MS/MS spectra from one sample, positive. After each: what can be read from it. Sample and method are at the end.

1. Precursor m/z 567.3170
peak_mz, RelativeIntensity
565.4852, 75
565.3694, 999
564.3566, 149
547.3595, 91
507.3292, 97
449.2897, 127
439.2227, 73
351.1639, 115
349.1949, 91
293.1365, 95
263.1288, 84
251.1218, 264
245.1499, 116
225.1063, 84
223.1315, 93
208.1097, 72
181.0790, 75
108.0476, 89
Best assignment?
Unassigned. Elutes at 4.5 min.

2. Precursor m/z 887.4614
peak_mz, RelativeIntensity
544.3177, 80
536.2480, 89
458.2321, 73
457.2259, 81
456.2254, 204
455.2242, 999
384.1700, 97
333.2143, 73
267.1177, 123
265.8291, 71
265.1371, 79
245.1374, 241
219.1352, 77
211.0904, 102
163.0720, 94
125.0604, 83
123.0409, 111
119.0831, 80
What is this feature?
Ion formula probably C42H72NaO18+. Elutes at 4.4 min.
Peaks:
m/z 267.1177 C21H15+
m/z 219.1352 C12H20NaO2+
m/z 163.0720 C8H12NaO2+
m/z 125.0604 C7H9O2+
m/z 123.0409 C5H8NaO2+

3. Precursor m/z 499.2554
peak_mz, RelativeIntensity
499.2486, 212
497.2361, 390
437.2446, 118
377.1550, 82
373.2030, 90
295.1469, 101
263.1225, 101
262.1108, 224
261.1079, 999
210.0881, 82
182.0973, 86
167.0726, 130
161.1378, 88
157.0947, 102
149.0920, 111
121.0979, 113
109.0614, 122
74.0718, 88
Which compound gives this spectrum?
Fragments with one fitting formula: 74.0718 C2H8N3+. Elutes at 4.3 min.

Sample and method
Species named by the depositors: Homo sapiens
MS platform: maXis
Study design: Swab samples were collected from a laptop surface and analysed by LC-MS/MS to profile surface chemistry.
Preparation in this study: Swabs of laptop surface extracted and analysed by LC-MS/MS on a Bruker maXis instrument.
Material: laptop surface swab
Setting: laptop surface
Data set: laptop v3
Accession: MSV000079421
